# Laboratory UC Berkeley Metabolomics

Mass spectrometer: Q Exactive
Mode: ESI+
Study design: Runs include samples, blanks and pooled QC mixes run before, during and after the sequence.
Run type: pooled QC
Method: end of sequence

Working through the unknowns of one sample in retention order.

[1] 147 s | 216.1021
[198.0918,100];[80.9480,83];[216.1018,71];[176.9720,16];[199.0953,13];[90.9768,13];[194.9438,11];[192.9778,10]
Ion C13H14NO2+, likely [M+H]+ of C13H13NO2; structure open.

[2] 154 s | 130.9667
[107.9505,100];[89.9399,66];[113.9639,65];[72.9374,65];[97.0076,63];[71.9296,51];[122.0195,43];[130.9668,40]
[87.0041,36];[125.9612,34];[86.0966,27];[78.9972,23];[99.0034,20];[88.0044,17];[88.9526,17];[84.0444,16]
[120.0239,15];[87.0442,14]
Likely iron adduct ion: FeC2H5NO2+.

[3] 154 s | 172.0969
[154.0864,100] <C8H12NO2+ (loss of H2O)>;[126.0916,73] <C7H12NO+ (loss of CH2O2)>;[148.9772,43];[130.9667,43];[100.1121,19] <C6H14N+ (loss of C2O3)>;[89.9399,12];[107.9505,11];[98.0601,10] <C5H8NO+ (loss of C3H6O2)>
[150.0143,9];[155.0897,8];[125.9613,8];[122.0194,6];[86.0602,6] <C4H8NO+ (loss of C4H6O2)>;[127.0949,6];[132.0039,5];[142.1468,5]
[72.0446,4] <C3H6NO+ (loss of C5H8O2)>;[128.1437,4]
Ion C8H14NO3+, likely [M+H]+ of C8H13NO3; structure open.

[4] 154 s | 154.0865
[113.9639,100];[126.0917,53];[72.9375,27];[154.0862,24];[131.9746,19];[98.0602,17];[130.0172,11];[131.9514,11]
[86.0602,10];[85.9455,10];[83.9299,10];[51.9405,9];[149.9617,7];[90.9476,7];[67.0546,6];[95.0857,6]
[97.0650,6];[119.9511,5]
Ion formula probably C8H12NO2+. This ion alone may not settle the call. Some main peaks are unassigned, so the spectrum may be mixed.

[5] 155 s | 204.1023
[204.1022,100] <C12H14NO2+ (precursor)>;[176.1072,30] <C11H14NO+ (loss of CO)>;[177.1105,3]
Ion formula probably C12H14NO2+.

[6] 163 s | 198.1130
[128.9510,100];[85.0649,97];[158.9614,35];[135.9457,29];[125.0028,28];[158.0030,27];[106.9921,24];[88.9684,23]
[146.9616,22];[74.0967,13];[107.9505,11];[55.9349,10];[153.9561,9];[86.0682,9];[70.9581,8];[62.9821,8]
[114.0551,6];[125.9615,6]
Low-mass fragments fit 114.0551 C5H8NO2+, 85.0649 C5H9O+, 74.0967 C4H12N+.

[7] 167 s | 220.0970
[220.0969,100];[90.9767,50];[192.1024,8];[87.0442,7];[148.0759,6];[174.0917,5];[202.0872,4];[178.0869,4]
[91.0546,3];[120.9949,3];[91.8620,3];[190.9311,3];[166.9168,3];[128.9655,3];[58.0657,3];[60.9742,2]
Ion formula probably C12H14NO3+.

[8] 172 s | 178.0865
[178.0864,100] <C10H12NO2+ (precursor)>;[73.0286,26] <C3H5O2+ (loss of C7H7N)>;[88.0216,12];[89.0597,9];[134.0966,7] <C9H12N+ (loss of CO2)>;[174.9849,7];[128.9511,7];[64.9778,6]
[150.0914,5] <C9H12NO+ (loss of CO)>;[149.0600,4] <C9H9O2+ (loss of CH3N)>;[155.9747,4];[131.9747,3];[90.9476,3];[107.9503,3];[50.9320,3];[88.9686,3]
[75.9660,3];[77.9978,3] <C4NO+ (loss of C6H12O)>
Ion formula probably C10H12NO2+.

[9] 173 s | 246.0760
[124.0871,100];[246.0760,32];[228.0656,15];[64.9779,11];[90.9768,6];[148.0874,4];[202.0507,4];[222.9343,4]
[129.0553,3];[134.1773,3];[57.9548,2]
Neutral losses: H2O to 228.0656. Low-mass fragments fit 124.0871 C6H10N3+.

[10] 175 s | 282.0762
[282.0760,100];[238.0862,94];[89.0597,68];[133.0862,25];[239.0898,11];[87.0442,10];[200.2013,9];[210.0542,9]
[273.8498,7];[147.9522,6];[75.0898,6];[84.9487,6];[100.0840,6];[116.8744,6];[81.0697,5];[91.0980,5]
Neutral losses: CO2 to 238.0862. Low-mass fragments fit 89.0597 C4H9O2+, 87.0442 C4H7O2+, 81.0697 C6H9+. Possible markers: 89.0597 (polyethylene glycol unit). Tentative formulas, best first: C16H12NO4+ (score 0.85, explains 43%). If right, neutral C16H11NO4, [M+H]+.

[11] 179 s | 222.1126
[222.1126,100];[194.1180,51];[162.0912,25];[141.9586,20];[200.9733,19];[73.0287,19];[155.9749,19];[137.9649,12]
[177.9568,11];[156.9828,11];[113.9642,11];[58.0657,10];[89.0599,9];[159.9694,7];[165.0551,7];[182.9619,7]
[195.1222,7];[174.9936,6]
Ion formula probably C12H16NO3+.

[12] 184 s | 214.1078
[154.0864,100] <C8H12NO2+ (loss of C2H4O2)>;[126.0916,63] <C7H12NO+ (loss of C3H4O3)>;[101.0599,36] <C5H9O2+ (loss of C5H7NO2)>;[88.0757,15] <C4H10NO+ (loss of C6H6O3)>;[86.0602,11] <C4H8NO+ (loss of C6H8O3)>;[214.1078,11] <C10H16NO4+ (precursor)>;[91.8879,10];[59.0496,9] <C3H7O+ (loss of C7H9NO3)>
[155.0897,9];[127.0950,8];[100.1121,7] <C6H14N+ (loss of C4H2O4)>;[135.9637,6];[181.0768,6];[78.9247,5];[107.0016,5];[196.1379,5]
[109.1242,5];[72.0810,5] <C4H10N+ (loss of C6H6O4)>
Ion C10H16NO4+, likely [M+H]+ of C10H15NO4; structure open.

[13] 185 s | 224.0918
[224.0918,100] <C11H14NO4+ (precursor)>;[180.1020,31] <C10H14NO2+ (loss of CO2)>;[152.0708,30] <C8H10NO2+ (loss of C3H4O2)>;[178.0864,13] <C10H12NO2+ (loss of CH2O2)>;[200.9728,11];[155.9748,10];[137.9645,9];[141.9588,8]
[113.9638,7];[73.0286,6] <C3H5O2+ (loss of C8H9NO2)>;[165.0546,5] <C9H9O3+ (loss of C2H5NO)>;[177.9566,5];[90.9767,5];[156.9828,5];[58.0656,4] <C3H8N+ (loss of C8H6O4)>;[121.0651,4] <C8H9O+ (loss of C3H5NO3)>
[93.0699,4] <C7H9+ (loss of C4H5NO4)>;[159.9689,4]
Ion formula probably C11H14NO4+.

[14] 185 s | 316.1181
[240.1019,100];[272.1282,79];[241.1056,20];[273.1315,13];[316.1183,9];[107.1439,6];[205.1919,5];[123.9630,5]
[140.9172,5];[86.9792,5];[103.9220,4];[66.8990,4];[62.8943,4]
Neutral losses: CO2 to 272.1282. Tentative formulas, best first: C17H18NO5+ (score 0.84, explains 42%). If right, neutral C17H17NO5, [M+H]+. Under C17H18NO5+: main product ions: 272.1282 C16H18NO3+, 240.1019 C15H14NO2+.

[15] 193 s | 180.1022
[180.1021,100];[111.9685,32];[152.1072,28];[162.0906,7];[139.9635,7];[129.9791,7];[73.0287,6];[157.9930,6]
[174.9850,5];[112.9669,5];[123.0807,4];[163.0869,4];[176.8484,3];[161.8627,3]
Ion C10H14NO2+, likely [M+H]+ of C10H13NO2; structure open.

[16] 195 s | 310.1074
[310.1073,100] <C18H16NO4+ (precursor)>;[238.0862,36] <C15H12NO2+ (loss of C3H4O2)>;[282.0764,27] <C16H12NO4+ (loss of C2H4)>;[239.0894,6];[115.0291,4];[133.0862,4];[304.3553,4];[251.2633,3]
[173.9261,3];[169.0646,3] <C12H9O+ (loss of C6H7NO3)>;[58.0199,3];[62.0248,3]
Ion formula probably C18H16NO4+. This ion alone may not settle the call.

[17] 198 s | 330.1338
[240.1019,100] <C15H14NO2+ (loss of C3H6O3)>;[286.1437,64] <C17H20NO3+ (loss of CO2)>;[241.1051,17];[330.1335,15] <C18H20NO5+ (precursor)>;[287.1472,12];[284.0919,5] <C16H14NO4+ (loss of C2H6O)>;[212.1076,3];[312.1225,3]
[149.0603,2];[198.0918,2]
Ion C18H20NO5+, likely [M+H]+ of C18H19NO5; structure open.

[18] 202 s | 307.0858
[307.0856,100] <C13H15N4O3S+ (precursor)>;[124.0870,32] <C6H10N3+ (loss of C7H5NO3S)>;[204.0441,28] <C6H10N3O3S+ (loss of C7H5N)>;[90.9767,23];[184.0066,23] <C7H6NO3S+ (loss of C6H9N3)>;[126.1280,13];[136.0398,12] <C7H6NO2+ (loss of C6H9N3OS)>;[86.0964,10]
[241.1082,8] <C13H13N4O+ (loss of H2O2S)>;[270.9216,7];[283.1865,7];[133.8903,7];[247.9739,6];[143.0555,6] <C4H7N4O2+ (loss of C9H8OS)>;[137.9758,6] <C4N3OS+ (loss of C9H15NO2)>;[97.9944,6] <C3H2N2S+•>
[61.9485,5]
Ion C13H15N4O3S+, likely [M+H]+ of C13H14N4O3S; structure open.
Ranked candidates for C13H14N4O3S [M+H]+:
  formylsulfamethin, Cc1cc(NS(=O)(=O)c2ccc(NC=O)cc2)nc(C)n1 (34%)
  C=Nc1ccc(S(=O)(=O)Nc2nc(C)cc(C)n2)c(O)c1 (in silico) (4%)
  C=Nc1ccc(S(=O)(=O)Nc2nc(C)cc(C)n2)cc1O (in silico) (4%)
  something else (58%)

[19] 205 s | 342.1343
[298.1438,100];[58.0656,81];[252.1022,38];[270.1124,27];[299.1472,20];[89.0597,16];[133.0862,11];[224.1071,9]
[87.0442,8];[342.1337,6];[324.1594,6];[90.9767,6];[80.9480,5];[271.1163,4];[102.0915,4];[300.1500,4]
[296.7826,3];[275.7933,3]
Neutral losses: CO2 to 298.1438. Tentative formulas, best first: C19H20NO5+ (score 0.62, explains 65%). Under C19H20NO5+: main product ions: 298.1438 C18H20NO3+, 270.1124 C16H16NO3+, 252.1022 C16H14NO2+, 224.1071 C15H14NO+, 102.0915 C5H12NO+, 87.0442 C4H7O2+, 58.0656 C3H8N+.

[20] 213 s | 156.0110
[108.0445,100] <C6H6NO+ (loss of OS)>;[92.0495,78] <C6H6N+ (loss of O2S)>;[106.9921,50];[125.0028,49];[105.0731,39];[110.0601,30];[113.9638,26] <C3NO2S+ (loss of C3H6)>;[65.0390,21] <C5H5+ (loss of CHNO2S)>
[68.0498,18] <C4H6N+ (loss of C2O2S)>;[97.0077,17];[133.1046,14];[78.9972,11];[72.9374,9];[87.0626,9];[109.0479,7];[113.1076,7]
[97.0648,6];[126.9558,5]
Ion formula probably C6H6NO2S+.

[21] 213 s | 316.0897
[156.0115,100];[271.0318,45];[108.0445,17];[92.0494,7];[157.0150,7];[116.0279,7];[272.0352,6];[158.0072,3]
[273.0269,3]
Neutral losses: C2H7N to 271.0318. Low-mass fragments fit 108.0445 C6H6NO+, 92.0494 C6H6N+.

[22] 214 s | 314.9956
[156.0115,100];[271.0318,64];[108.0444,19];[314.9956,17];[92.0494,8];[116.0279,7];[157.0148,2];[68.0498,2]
Low-mass fragments fit 108.0444 C6H6NO+, 92.0494 C6H6N+.

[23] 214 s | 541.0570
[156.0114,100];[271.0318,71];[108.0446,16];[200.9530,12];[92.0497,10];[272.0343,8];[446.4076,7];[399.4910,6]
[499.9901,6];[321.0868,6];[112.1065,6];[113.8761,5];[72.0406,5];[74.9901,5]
The ion at 271.0318 would be the monomer if this is a proton-bound dimer. Low-mass fragments fit 108.0446 C6H6NO+, 92.0497 C6H6N+.

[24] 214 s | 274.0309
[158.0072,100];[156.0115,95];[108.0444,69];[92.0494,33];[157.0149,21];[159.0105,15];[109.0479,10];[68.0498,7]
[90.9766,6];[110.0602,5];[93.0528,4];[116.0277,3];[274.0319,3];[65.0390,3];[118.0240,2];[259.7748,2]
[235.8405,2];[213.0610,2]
Low-mass fragments fit 108.0444 C6H6NO+, 92.0494 C6H6N+, 68.0498 C4H6N+.

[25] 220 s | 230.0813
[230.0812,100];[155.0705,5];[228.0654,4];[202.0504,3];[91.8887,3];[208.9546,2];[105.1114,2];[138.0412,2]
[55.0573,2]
Ion formula probably C13H12NO3+.
